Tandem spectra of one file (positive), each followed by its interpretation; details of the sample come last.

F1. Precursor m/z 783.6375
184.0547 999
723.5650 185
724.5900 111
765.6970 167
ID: Composition C45H88N2O6P+; not identified further. A better scan would help confirm this. Much of the strong signal is not assigned to this ion. Eluted at 20.7 min.

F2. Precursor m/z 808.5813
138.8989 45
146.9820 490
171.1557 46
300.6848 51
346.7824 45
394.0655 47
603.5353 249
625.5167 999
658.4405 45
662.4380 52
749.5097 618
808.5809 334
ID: Tentative composition C44H84NNaO8P+. (p = 0.64). Eluted at 20.9 min.
Fragment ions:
  808.5809 = C44H84NNaO8P+ precursor
  749.5097 = C41H75NaO8P+
  658.4405 = C33H66NNaO8P+
  146.9820 = C2H5NaO4P+

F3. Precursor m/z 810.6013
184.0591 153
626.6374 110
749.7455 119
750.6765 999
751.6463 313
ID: Composition C46H85NO8P+; not identified further. A better scan would help confirm this. Much of the strong signal is not assigned to this ion. Eluted at 20.9 min.

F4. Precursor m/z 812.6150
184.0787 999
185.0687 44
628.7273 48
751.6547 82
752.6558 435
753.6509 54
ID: Tentative composition C46H87NO8P+. Much of the strong signal is not assigned to this ion. Eluted at 20.9 min.

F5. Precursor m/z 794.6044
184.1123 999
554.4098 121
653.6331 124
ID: C46H85NO7P+; most likely C46H84NO7P as [M+H]+. No structure assigned. A better scan would help confirm this. (p = 0.77). Eluted at 21.0 min.
Fragment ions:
  554.4098 = C32H59O5P+•
  184.1123 = C13H14N+

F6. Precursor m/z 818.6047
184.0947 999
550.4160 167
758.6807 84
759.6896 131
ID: Tentative composition C48H85NO7P+. A better scan would help confirm this. Eluted at 21.0 min.

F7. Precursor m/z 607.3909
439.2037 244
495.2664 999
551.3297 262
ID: C38H56O4P+; most likely C38H55O4P as [M+H]+. No structure assigned. Class: Organic phosphoric acids and derivatives. (p = 0.88). Eluted at 21.1 min.
Fragment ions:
  551.3297 = C34H48O4P+
  495.2664 = C30H40O4P+
  439.2037 = C26H32O4P+
Structure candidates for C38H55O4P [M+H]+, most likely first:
  CC(C)(C)c1ccc(OP(=O)(Oc2ccc(C(C)(C)C)cc2C(C)(C)C)Oc2ccc(C(C)(C)C)cc2C(C)(C)C)cc1 (in silico) 16%
  (2-tert-butylphenyl) bis(2,4-ditert-butylphenyl) phosphate, CC(C)(C)c1ccc(OP(=O)(Oc2ccccc2C(C)(C)C)Oc2ccc(C(C)(C)C)cc2C(C)(C)C)c(C(C)(C)C)c1 4%
  something else 80%

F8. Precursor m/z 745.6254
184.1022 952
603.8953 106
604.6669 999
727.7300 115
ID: Tentative composition C42H86N2O6P+. A better scan would help confirm this. Eluted at 21.2 min.

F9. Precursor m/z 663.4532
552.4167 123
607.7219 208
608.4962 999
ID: Composition C42H64O4P+; not identified further. A better scan would help confirm this. Much of the strong signal is not assigned to this ion. Eluted at 21.3 min.

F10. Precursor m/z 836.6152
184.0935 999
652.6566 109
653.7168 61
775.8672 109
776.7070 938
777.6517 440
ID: Tentative composition C48H87NO8P+. A better scan would help confirm this. Eluted at 21.3 min.

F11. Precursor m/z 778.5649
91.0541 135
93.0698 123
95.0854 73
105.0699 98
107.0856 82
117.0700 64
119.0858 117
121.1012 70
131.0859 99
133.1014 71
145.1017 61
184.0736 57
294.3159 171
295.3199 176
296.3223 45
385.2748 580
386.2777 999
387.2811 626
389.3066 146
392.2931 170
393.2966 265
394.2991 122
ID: Low-mass fragments fit 145.1017 C11H13+, 133.1014 C10H13+, 131.0859 C10H11+, 121.1012 C9H13+, 119.0858 C9H11+, 117.0700 C9H9+, 107.0856 C8H11+, 105.0699 C8H9+, 95.0854 C7H11+, 93.0698 C7H9+, 91.0541 C7H7+. Eluted at 21.5 min.

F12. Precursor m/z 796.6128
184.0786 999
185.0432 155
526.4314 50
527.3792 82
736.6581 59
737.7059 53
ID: Tentative composition C46H85NO7P+. What was isolated is the M+2 isotope of that ion. Eluted at 21.5 min.

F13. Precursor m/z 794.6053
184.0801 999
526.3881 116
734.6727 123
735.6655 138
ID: Tentative composition C46H85NO7P+. A better scan would help confirm this. Eluted at 21.6 min.

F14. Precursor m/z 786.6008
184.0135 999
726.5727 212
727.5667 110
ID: Tentative composition C44H85NO8P+. A better scan would help confirm this. (p = 0.81). Eluted at 21.6 min.
Fragment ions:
  727.5667 = C42H80O7P+

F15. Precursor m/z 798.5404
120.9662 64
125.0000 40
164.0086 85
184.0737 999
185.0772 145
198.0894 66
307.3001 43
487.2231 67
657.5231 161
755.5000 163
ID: Tentative composition C45H78NNaO7P+. Class: Glycerophospholipids. (p = 0.85). Eluted at 21.6 min.
Fragment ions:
  755.5000 = C43H73NaO7P+
  487.2231 = C25H37NaO6P+
  307.3001 = C21H39O+
  164.0086 = C2H8NNaO4P+

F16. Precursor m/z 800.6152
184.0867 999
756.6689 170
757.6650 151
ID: Tentative composition C45H87NO8P+. Class: Glycerophospholipids. (p = 0.85). Eluted at 21.6 min.

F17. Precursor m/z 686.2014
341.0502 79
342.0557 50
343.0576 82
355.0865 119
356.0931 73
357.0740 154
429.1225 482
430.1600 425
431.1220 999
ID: Reads as siloxane background ion. A better scan would help confirm this. (p = 0.93). Eluted at 21.7 min.

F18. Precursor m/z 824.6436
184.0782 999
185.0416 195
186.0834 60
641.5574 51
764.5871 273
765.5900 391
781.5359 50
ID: Tentative composition C48H89NO7P+. What was isolated is the M+2 isotope of that ion. Eluted at 21.7 min.

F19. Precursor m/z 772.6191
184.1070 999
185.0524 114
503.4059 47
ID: Tentative composition C44H87NO7P+. A better scan would help confirm this. Much of the strong signal is not assigned to this ion. Eluted at 21.8 min.

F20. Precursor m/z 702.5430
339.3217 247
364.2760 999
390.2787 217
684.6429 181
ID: Composition C39H77NO7P+; not identified further. A better scan would help confirm this. (p = 0.94). Eluted at 21.8 min.
Fragment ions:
  390.2787 = C20H41NO4P+

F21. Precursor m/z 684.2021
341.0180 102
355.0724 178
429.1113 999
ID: Reads as siloxane background ion. A better scan would help confirm this. (p = 0.93). Eluted at 21.8 min.

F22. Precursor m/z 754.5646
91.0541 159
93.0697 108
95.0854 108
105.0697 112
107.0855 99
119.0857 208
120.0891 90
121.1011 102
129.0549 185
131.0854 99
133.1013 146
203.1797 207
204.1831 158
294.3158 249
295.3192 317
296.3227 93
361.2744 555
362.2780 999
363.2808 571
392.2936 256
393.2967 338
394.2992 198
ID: Low-mass fragments fit 133.1013 C10H13+, 131.0854 C10H11+, 129.0549 C6H9O3+, 121.1011 C9H13+, 119.0857 C9H11+, 107.0855 C8H11+, 105.0697 C8H9+, 95.0854 C7H11+, 93.0697 C7H9+, 91.0541 C7H7+. Eluted at 21.9 min.

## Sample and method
Source: Homo sapiens
Acquired on: LTQ Velos ETD
Method: LC-MS/MS lipidomics positive mode
Clinical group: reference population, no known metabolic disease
Material: blood plasma
Study: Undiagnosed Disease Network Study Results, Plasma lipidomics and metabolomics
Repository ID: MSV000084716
